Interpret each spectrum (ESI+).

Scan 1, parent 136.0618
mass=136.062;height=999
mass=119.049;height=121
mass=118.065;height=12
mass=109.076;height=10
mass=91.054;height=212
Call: The ion is C5H6N5+. RT = 0.4 min

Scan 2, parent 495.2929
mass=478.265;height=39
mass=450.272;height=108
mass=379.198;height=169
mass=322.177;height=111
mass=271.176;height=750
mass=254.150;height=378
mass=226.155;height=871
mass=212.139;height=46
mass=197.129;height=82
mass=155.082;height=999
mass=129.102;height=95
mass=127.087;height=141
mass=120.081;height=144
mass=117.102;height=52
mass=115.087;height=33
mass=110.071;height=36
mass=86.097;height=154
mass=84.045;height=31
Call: C23H39N6O6+; most likely C23H38N6O6 as [M+H]+. No structure assigned. Confidence 0.87. RT = 2.4 min.
Peak assignments: 86.097 = C5H12N+; 117.102 = C5H13N2O+; 120.081 = C8H10N+; 127.087 = C6H11N2O+; 129.102 = C6H13N2O+; 155.082 = C7H11N2O2+; 197.129 = C10H17N2O2+; 212.139 = C10H18N3O2+; 226.155 = C11H20N3O2+; 254.150 = C12H20N3O3+; 271.176 = C12H23N4O3+; 322.177 = C16H24N3O4+; 379.198 = C18H27N4O5+; 450.272 = C22H36N5O5+

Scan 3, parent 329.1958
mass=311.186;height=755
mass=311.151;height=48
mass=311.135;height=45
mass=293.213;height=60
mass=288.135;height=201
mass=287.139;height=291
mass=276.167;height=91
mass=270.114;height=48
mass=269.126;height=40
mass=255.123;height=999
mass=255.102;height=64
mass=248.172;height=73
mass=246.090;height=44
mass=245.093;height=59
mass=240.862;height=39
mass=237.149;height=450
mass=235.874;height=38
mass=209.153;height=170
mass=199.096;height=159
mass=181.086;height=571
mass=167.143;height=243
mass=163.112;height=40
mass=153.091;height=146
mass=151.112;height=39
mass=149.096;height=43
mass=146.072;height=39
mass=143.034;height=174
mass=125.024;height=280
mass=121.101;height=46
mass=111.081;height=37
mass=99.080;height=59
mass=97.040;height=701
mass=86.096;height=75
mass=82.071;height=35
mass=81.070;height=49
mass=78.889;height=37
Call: C17H29O6+; most likely C17H28O6 as [M+H]+. No structure assigned. Confidence 0.83. RT = 3.7 min.
Peak assignments: 81.070 = C6H9+; 99.080 = C6H11O+; 121.101 = C9H13+; 125.024 = C6H5O3+; 143.034 = C6H7O4+; 149.096 = C10H13O+; 153.091 = C9H13O2+; 163.112 = C11H15O+; 167.143 = C11H19O+; 181.086 = C10H13O3+; 199.096 = C10H15O4+; 209.153 = C13H21O2+; 237.149 = C14H21O3+; 255.123 = C13H19O5+; 311.186 = C17H27O5+

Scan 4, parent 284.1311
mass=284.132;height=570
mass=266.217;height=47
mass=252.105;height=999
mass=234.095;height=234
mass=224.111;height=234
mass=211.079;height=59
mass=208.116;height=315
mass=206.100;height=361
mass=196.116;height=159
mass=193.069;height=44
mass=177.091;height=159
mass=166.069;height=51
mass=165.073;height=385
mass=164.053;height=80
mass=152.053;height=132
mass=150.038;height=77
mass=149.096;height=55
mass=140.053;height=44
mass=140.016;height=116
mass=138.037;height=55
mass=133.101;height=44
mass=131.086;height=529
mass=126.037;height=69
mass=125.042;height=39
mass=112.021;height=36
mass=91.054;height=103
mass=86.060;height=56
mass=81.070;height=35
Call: C14H22NO3S+; most likely C14H21NO3S as [M+H]+. No structure assigned. Confidence 0.84. RT = 4.1 min.
Peak assignments: 86.060 = C4H8NO+; 91.054 = C7H7+; 126.037 = C6H8NS+; 131.086 = C10H11+; 133.101 = C10H13+; 138.037 = C7H8NS+; 140.016 = C6H6NOS+; 140.053 = C7H10NS+; 149.096 = C10H13O+; 150.038 = C8H8NS+; 152.053 = C8H10NS+; 164.053 = C9H10NS+; 165.073 = C10H13S+; 166.069 = C9H12NS+; 177.091 = C11H13O2+; 193.069 = C11H13OS+; 196.116 = C11H18NS+; 206.100 = C12H16NS+; 208.116 = C12H18NS+; 211.079 = C11H15O2S+; 224.111 = C12H18NOS+; 234.095 = C13H16NOS+; 252.105 = C13H18NO2S+; 284.132 = C14H22NO3S+ precursor

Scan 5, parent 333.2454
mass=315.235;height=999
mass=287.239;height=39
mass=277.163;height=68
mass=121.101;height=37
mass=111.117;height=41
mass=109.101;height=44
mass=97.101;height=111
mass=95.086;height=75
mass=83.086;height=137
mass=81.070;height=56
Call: Ion formula probably C18H37O3S+. Confidence 0.68. RT = 4.9 min.
Peak assignments: 81.070 = C6H9+; 83.086 = C6H11+; 95.086 = C7H11+; 97.101 = C7H13+; 109.101 = C8H13+; 111.117 = C8H15+; 315.235 = C18H35O2S+
Candidates for C18H36O3S [M+H]+, with the chance of each: 2-hexadecylsulfinylacetic acid, CCCCCCCCCCCCCCCCS(=O)CC(=O)O: 12%; something else: 88%

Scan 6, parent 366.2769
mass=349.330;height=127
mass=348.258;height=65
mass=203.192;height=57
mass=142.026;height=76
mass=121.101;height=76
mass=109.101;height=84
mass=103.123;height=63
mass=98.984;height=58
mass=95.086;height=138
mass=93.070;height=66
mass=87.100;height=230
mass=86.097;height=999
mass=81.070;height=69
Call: Candidate ion formulas, none certain: C18H41NO4P+ 0.16. By mass alone: 121.101 C9H13+, 109.101 C8H13+, 103.123 C5H15N2+, 95.086 C7H11+, 93.070 C7H9+, 86.097 C5H12N+, 81.070 C6H9+. RT = 4.9 min

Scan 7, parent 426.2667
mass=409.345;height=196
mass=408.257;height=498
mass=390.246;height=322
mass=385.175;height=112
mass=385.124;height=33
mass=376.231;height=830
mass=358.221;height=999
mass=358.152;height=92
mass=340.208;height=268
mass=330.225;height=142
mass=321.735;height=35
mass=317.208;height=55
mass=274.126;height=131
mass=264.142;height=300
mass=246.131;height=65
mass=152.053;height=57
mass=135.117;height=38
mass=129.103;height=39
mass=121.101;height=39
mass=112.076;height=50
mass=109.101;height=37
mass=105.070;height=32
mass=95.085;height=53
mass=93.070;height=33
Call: Ion formula probably C23H40NO4S+. Confidence 0.83. RT = 5.0 min.
Peak assignments: 95.085 = C7H11+; 112.076 = C6H10NO+; 152.053 = C8H10NS+; 264.142 = C15H22NOS+; 330.225 = C21H32NS+; 340.208 = C19H32O3S+•; 358.221 = C22H32NOS+; 376.231 = C22H34NO2S+; 390.246 = C23H36NO2S+; 408.257 = C23H38NO3S+

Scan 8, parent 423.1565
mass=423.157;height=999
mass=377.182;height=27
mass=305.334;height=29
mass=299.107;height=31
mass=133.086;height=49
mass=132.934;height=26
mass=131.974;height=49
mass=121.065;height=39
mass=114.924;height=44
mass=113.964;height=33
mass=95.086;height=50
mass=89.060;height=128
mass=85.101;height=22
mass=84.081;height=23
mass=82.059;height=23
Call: By mass alone: 95.086 C7H11+, 89.060 C4H9O2+, 85.101 C6H13+, 84.081 C5H10N+. RT = 5.1 min

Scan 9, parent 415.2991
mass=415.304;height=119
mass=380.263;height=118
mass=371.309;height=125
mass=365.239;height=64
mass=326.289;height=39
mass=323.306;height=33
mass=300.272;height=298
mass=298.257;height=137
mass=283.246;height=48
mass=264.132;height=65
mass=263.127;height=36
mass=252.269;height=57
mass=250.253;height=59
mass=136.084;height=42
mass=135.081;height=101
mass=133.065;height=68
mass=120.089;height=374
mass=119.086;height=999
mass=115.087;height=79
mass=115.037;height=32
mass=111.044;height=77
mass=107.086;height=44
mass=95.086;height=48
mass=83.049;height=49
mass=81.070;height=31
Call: Candidate ion formulas, none certain: C22H43N2O3S+ 0.35. Precursor loses H2O + NH3 to 380.263, CO2 to 371.309. By mass alone: 135.081 C9H11O+, 119.086 C9H11+, 115.087 C5H11N2O+, 111.044 C6H7O2+. RT = 5.2 min

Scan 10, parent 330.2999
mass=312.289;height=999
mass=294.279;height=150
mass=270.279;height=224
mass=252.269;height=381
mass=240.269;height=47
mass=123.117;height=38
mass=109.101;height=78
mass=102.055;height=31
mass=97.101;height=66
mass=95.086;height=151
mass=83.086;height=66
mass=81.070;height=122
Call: Tentatively the lipid Cer 19:0;O2 (C19H39NO3, [M+H]+). Confidence 0.65. RT = 5.3 min.
Peak assignments: 81.070 = C6H9+; 83.086 = C6H11+; 95.086 = C7H11+; 97.101 = C7H13+; 109.101 = C8H13+; 240.269 = C16H34N+; 252.269 = C17H34N+; 270.279 = C17H36NO+; 294.279 = C19H36NO+; 312.289 = C19H38NO2+

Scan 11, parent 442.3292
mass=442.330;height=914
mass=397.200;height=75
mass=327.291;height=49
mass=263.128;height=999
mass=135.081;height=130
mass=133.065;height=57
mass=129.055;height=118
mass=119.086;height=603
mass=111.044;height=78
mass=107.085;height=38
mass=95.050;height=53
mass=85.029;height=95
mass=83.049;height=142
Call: The ion is C26H45NNaO3+. Another ion of the same compound would help confirm this. RT = 5.6 min

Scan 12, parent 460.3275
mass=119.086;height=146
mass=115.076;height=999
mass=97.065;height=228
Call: C24H46NO7+; most likely C24H42O7 as [M+NH4]+. No structure assigned. Confidence 0.84. RT = 5.8 min.
Peak assignments: 97.065 = C6H9O+; 115.076 = C6H11O2+; 119.086 = C9H11+

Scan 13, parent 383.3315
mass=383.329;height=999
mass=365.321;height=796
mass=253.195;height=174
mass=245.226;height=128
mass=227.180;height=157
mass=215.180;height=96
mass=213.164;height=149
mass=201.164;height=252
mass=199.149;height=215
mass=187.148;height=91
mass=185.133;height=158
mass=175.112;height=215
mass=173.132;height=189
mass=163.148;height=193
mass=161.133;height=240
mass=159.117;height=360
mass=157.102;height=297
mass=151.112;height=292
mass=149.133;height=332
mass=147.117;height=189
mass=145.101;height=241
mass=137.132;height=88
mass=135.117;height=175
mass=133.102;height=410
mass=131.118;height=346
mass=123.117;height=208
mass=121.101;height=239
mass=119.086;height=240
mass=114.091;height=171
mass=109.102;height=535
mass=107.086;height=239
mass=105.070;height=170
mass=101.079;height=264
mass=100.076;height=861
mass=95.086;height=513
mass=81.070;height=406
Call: The ion is C27H43O+. Confidence 1.00. RT = 6.2 min.
Peak assignments: 81.070 = C6H9+; 95.086 = C7H11+; 105.070 = C8H9+; 107.086 = C8H11+; 109.102 = C8H13+; 119.086 = C9H11+; 121.101 = C9H13+; 123.117 = C9H15+; 133.102 = C10H13+; 135.117 = C10H15+; 137.132 = C10H17+; 145.101 = C11H13+; 147.117 = C11H15+; 149.133 = C11H17+; 151.112 = C10H15O+; 157.102 = C12H13+; 159.117 = C12H15+; 161.133 = C12H17+; 163.148 = C12H19+; 173.132 = C13H17+; 175.112 = C12H15O+; 185.133 = C14H17+; 187.148 = C14H19+; 199.149 = C15H19+; 201.164 = C15H21+; 213.164 = C16H21+; 215.180 = C16H23+; 227.180 = C17H23+; 245.226 = C18H29+; 253.195 = C19H25+; 365.321 = C27H41+; 383.329 = C27H43O+ precursor

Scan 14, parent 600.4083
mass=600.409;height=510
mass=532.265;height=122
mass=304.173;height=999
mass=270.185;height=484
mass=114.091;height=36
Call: Candidate ion formulas, none certain: C30H59NNaO9+ 0.27. RT = 6.2 min

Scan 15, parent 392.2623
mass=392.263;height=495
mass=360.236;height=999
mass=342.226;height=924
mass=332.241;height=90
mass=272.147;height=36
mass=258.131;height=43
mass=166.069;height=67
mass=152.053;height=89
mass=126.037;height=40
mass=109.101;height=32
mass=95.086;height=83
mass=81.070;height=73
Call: Ion formula probably C23H38NO2S+. Confidence 0.51. RT = 6.4 min.
Peak assignments: 81.070 = C6H9+; 95.086 = C7H11+; 126.037 = C6H8NS+; 152.053 = C8H10NS+; 166.069 = C9H12NS+; 332.241 = C21H34NS+; 342.226 = C22H32NS+; 360.236 = C22H34NOS+; 392.263 = C23H38NO2S+ precursor

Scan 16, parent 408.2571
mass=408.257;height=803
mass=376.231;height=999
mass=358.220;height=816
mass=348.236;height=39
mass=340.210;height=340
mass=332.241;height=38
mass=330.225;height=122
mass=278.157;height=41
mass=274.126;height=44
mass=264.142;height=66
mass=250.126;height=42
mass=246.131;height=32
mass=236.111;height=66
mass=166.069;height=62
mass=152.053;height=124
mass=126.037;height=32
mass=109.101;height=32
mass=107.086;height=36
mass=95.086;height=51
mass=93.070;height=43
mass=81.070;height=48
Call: Ion formula probably C23H38NO3S+. Confidence 0.70. RT = 6.5 min.
Peak assignments: 81.070 = C6H9+; 93.070 = C7H9+; 95.086 = C7H11+; 152.053 = C8H10NS+; 166.069 = C9H12NS+; 236.111 = C13H18NOS+; 250.126 = C14H20NOS+; 264.142 = C15H22NOS+; 278.157 = C16H24NOS+; 330.225 = C21H32NS+; 340.210 = C22H30NS+; 358.220 = C22H32NOS+; 376.231 = C22H34NO2S+; 408.257 = C23H38NO3S+ precursor

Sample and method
Source: Homo sapiens
Mass spectrometer: Q Exactive
Run details: extract: methanol-water (1:1); method: C18 reverse phase, ESI positive, Q Exactive; clinical group: no disease reported; material: tooth powder
Study: phase2 1000 teeth
